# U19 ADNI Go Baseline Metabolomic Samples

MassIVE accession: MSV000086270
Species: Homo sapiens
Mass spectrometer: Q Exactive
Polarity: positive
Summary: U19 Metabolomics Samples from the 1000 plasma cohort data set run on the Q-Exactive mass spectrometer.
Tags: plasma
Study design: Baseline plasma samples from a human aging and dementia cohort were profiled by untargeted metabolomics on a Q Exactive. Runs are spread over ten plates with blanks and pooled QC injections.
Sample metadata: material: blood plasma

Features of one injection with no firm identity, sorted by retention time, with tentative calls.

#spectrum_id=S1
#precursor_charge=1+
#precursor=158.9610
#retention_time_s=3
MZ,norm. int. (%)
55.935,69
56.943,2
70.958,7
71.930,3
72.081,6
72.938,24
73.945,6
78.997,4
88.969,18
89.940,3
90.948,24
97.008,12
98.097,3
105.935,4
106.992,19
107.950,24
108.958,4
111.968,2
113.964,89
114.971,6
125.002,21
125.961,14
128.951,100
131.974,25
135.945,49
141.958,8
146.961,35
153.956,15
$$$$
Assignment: Likely inorganic or metal-containing ion. (p = 0.80)

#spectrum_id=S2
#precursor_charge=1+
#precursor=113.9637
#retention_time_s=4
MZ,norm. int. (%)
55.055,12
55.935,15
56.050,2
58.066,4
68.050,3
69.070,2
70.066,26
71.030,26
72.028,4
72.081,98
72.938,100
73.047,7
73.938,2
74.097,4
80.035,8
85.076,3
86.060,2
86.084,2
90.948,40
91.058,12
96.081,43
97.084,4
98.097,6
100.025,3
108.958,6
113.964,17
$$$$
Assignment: Likely iron adduct ion: FeC2H4NO+. A better scan would help confirm this. (p = 0.95)

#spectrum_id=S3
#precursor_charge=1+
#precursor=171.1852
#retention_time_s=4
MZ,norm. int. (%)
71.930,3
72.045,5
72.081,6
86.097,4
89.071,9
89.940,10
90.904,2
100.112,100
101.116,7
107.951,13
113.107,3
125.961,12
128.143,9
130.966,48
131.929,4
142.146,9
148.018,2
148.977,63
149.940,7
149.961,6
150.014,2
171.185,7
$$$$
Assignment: Composition C10H23N2+; not identified further. A better scan would help confirm this. Much of the strong signal is not assigned to this ion.

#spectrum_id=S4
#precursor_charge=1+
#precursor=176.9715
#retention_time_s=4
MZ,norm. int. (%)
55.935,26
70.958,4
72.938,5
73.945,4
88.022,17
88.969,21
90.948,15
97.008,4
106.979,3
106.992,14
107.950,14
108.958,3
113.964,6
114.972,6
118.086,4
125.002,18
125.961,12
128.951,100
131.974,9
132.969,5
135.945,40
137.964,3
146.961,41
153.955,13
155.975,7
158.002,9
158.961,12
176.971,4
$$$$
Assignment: Likely inorganic or metal-containing ion. (p = 0.80)

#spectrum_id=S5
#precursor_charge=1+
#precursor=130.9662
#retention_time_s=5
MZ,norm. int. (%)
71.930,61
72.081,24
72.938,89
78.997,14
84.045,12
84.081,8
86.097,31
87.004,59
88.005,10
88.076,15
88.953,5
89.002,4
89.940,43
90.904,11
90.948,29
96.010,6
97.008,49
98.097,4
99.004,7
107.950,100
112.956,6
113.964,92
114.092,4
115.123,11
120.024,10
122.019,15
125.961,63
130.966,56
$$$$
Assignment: Likely iron adduct ion: FeC2H5NO2+. (p = 0.97)

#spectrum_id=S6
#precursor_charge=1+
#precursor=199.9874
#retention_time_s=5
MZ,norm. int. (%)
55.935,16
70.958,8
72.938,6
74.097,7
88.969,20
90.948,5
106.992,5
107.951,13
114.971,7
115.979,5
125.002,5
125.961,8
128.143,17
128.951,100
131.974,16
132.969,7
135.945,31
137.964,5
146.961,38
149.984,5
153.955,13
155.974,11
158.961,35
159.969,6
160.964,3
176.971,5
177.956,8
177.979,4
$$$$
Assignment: Likely inorganic or metal-containing ion. (p = 0.80)

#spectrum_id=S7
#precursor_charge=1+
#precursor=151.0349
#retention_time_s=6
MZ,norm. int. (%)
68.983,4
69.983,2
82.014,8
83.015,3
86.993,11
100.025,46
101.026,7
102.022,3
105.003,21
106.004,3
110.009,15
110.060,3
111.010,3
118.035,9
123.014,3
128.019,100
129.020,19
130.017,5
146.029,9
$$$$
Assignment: Likely magnesium adduct ion: MgC5H7N2O2+. (p = 0.79)

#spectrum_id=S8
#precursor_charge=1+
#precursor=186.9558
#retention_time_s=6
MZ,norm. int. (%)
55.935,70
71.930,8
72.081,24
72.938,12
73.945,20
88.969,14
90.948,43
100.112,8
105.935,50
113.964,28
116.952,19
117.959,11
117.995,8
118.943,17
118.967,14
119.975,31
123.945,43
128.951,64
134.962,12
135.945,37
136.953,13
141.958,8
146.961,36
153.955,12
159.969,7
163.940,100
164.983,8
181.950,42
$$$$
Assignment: Likely inorganic or metal-containing ion. (p = 0.80)

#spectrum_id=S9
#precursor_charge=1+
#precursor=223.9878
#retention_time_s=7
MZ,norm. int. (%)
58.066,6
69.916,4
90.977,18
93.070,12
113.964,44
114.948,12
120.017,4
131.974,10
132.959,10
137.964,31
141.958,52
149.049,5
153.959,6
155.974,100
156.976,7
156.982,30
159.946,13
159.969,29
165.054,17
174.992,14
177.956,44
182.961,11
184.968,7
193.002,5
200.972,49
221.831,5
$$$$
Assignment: Likely inorganic or metal-containing ion. (p = 0.80)

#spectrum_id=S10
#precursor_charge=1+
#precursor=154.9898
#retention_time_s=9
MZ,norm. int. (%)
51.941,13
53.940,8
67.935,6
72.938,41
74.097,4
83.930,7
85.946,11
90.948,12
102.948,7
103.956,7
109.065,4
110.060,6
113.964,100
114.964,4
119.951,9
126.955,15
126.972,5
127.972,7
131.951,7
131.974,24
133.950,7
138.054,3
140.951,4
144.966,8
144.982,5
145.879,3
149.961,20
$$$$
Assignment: Likely inorganic or metal-containing ion. (p = 0.80)

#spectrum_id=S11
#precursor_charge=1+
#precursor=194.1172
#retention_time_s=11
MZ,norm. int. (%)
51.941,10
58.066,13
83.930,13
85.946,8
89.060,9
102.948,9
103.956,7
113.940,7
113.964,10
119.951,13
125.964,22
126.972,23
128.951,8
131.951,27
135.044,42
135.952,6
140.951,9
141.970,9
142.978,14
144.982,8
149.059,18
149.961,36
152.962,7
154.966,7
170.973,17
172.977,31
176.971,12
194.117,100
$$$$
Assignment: Composition C11H16NO2+; not identified further. A better scan would help confirm this. Much of the strong signal is not assigned to this ion.

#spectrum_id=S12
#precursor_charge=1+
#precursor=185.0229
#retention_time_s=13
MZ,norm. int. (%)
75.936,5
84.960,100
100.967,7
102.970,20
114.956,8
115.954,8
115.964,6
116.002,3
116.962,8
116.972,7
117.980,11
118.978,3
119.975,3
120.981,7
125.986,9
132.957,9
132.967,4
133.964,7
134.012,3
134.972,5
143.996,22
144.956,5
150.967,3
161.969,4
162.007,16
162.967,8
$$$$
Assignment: Likely calcium adduct ion: CaC5H9N2O3+. (p = 0.93)

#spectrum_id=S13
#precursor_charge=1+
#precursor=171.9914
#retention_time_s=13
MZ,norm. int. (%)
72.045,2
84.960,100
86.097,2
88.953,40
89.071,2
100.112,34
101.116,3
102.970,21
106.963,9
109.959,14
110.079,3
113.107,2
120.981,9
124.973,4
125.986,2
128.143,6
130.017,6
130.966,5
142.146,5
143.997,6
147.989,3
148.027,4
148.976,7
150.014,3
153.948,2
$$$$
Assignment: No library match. No confident formula.

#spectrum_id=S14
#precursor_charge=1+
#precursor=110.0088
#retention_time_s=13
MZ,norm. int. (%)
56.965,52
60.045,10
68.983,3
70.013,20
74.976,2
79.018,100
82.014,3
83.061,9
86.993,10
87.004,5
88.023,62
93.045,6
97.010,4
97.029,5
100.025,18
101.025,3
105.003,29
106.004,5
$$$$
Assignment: Likely magnesium adduct ion: MgC3H4NO2+. A better scan would help confirm this. (p = 0.69)

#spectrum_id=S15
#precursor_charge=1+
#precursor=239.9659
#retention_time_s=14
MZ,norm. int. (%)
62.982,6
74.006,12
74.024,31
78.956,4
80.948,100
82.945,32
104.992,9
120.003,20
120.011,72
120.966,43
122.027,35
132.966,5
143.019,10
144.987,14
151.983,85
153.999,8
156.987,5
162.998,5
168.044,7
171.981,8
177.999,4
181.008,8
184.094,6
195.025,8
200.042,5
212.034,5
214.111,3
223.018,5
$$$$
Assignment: Likely inorganic or metal-containing ion. A better scan would help confirm this. (p = 0.78)

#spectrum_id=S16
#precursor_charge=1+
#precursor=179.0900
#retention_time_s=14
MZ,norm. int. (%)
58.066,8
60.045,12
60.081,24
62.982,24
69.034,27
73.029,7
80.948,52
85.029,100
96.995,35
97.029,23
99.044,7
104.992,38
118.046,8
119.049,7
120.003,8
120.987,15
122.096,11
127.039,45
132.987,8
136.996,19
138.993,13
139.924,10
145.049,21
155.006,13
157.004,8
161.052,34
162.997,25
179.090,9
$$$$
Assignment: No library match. No confident formula.

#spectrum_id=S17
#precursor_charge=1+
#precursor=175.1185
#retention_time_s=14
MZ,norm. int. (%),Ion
60.045,9,C2H6NO+
60.056,69,
70.066,100,C4H8N+
71.069,4,
72.081,5,C4H10N+
112.076,4,
112.087,8,C5H10N3+
113.071,14,C5H9N2O+
114.055,3,
114.103,2,
115.087,8,C5H11N2O+
116.071,65,C5H10NO2+
117.074,4,
130.097,27,C5H12N3O+
157.108,4,C6H13N4O+
158.092,23,C6H12N3O2+
159.076,23,
159.998,3,
175.118,83,C6H15N4O2+ precursor
$$$$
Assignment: [M+H]+ of C6H14N4O2; best candidate, uncertain: Arginine, NC(N)=NCCCC(N)C(=O)O. Likely class: Carboxylic acids and derivatives. (p = 0.68).
Structure candidates for C6H14N4O2 [M+H]+, most likely first: 68% Arginine, NC(N)=NCCCC(N)C(=O)O; 32% none of these

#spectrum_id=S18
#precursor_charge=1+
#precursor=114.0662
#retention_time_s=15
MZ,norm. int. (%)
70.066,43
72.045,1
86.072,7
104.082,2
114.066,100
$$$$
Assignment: Composition C4H8N3O+; not identified further.

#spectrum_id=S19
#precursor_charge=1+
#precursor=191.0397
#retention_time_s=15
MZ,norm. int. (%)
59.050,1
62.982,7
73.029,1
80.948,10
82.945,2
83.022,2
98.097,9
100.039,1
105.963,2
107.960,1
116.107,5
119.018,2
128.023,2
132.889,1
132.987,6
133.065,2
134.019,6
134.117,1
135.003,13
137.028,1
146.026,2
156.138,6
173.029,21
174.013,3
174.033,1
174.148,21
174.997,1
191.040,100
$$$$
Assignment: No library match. No confident formula. Precursor loses NH3 to 174.013, H2O to 173.029.
